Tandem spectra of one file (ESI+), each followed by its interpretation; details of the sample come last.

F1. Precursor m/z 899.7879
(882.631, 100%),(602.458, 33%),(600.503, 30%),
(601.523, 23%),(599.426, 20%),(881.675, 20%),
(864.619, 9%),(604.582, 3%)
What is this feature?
Best ion formula, uncertain: C57H104NO6+. What was isolated is the M+1 isotope of that ion. Elutes at 23.8 min.

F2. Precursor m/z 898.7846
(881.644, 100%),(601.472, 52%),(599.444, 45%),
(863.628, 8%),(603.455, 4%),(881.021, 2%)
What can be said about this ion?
Best ion formula, uncertain: C57H104NO6+. This scan alone may not settle the call. Some main peaks are unassigned, so the spectrum may be mixed. Elutes at 23.9 min.

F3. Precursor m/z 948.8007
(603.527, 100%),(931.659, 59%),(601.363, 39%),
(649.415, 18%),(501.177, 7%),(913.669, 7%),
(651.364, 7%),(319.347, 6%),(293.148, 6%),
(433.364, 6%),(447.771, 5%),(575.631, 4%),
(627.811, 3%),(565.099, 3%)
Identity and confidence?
Best ion formula, uncertain: C61H106NO6+. Some main peaks are unassigned, so the spectrum may be mixed. Elutes at 23.9 min.

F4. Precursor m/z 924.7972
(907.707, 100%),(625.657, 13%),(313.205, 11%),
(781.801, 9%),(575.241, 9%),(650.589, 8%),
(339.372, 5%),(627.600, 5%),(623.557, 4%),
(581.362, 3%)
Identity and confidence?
Best ion formula, uncertain: C59H106NO6+. This scan alone may not settle the call. Some main peaks are unassigned, so the spectrum may be mixed. Elutes at 24.0 min.

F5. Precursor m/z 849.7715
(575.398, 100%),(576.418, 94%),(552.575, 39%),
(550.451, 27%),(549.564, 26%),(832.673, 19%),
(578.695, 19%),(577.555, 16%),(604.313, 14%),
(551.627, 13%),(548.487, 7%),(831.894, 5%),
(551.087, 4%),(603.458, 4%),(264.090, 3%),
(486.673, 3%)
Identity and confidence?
Best ion formula, uncertain: C53H102NO6+. What was isolated is the M+1 isotope of that ion. Elutes at 24.3 min.

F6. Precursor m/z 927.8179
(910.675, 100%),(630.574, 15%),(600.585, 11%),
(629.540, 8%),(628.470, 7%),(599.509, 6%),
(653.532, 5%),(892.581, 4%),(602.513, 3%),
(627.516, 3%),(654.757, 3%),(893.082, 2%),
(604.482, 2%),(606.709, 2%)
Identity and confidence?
Best ion formula, uncertain: C59H108NO6+. What was isolated is the M+1 isotope of that ion. Elutes at 24.4 min.

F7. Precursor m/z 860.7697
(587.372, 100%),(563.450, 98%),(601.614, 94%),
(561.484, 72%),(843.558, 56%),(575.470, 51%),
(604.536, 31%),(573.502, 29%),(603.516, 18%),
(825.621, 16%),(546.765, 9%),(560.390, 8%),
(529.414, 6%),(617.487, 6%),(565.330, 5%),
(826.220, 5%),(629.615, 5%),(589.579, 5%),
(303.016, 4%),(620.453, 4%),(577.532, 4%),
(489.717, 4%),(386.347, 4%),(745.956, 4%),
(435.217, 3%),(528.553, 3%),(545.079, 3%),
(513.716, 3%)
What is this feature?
Best ion formula, uncertain: C54H102NO6+. Likely class: Glycerolipids. Elutes at 24.5 min.
Annotated peaks: 561.484 C36H65O4+ | 575.470 C36H63O5+

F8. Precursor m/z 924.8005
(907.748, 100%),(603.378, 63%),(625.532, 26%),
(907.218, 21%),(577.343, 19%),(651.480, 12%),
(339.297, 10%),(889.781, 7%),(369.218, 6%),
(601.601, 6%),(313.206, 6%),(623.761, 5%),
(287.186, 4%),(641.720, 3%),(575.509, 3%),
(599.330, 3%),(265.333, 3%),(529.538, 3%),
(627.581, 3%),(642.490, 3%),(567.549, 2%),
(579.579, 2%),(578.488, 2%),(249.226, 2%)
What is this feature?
Best ion formula, uncertain: C59H106NO6+. Some main peaks are unassigned, so the spectrum may be mixed. Elutes at 24.6 min.

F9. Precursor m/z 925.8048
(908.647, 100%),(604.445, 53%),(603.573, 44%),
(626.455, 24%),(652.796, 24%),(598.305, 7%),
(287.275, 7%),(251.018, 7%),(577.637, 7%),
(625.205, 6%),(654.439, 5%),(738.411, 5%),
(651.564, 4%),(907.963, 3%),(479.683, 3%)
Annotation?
Best ion formula, uncertain: C59H106NO6+. What was isolated is the M+1 isotope of that ion. Elutes at 24.7 min.

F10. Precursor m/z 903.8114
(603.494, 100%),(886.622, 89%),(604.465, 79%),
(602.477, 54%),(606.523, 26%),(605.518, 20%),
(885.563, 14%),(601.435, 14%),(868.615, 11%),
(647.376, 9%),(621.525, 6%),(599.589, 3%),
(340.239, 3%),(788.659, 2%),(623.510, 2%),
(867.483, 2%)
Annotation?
Best ion formula, uncertain: C57H108NO6+. Elutes at 24.7 min.

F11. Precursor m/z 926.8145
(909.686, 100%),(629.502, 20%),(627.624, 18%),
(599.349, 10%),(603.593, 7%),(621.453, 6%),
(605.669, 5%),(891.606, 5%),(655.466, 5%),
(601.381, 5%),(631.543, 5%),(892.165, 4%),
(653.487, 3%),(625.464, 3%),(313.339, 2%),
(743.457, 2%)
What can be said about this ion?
Best ion formula, uncertain: C59H108NO6+. This scan alone may not settle the call. Some main peaks are unassigned, so the spectrum may be mixed. Elutes at 24.9 min.

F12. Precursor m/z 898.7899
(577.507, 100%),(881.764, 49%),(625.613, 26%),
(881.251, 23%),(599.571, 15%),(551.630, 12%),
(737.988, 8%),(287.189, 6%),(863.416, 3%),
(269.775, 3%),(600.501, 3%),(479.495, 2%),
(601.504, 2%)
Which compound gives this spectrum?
Best ion formula, uncertain: C57H104NO6+. Elutes at 24.9 min.
Annotated peaks: 599.571 C41H75O2+ | 625.613 C40H81O4+ | 881.764 C57H101O6+

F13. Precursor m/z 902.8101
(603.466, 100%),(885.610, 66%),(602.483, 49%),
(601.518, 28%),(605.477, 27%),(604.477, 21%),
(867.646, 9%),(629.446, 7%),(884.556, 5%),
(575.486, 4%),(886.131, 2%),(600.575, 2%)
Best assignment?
Best ion formula, uncertain: C57H108NO6+. Some main peaks are unassigned, so the spectrum may be mixed. Elutes at 25.3 min.

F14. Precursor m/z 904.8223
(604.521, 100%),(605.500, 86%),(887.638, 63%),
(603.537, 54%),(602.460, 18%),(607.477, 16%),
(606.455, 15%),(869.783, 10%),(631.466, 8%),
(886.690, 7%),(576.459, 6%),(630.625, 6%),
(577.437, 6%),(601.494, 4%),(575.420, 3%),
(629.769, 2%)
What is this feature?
Best ion formula, uncertain: C57H108NO6+. What was isolated is the M+2 isotope of that ion. Elutes at 25.4 min.

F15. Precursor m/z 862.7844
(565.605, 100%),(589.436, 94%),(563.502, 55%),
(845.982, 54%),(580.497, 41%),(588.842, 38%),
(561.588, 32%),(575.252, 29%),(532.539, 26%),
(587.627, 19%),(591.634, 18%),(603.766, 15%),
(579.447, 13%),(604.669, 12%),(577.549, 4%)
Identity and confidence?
Best ion formula, uncertain: C54H104NO6+. Elutes at 25.4 min.

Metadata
Sample origin: Mus musculus
Acquired on: LTQ-FT Thermo Scientific
Treatment: fasted, normal chow diet
Genotype: wild type
Material: hepatocyte lipid droplets
Method: TG positive mode LC-MS, LTQ ion trap
Study: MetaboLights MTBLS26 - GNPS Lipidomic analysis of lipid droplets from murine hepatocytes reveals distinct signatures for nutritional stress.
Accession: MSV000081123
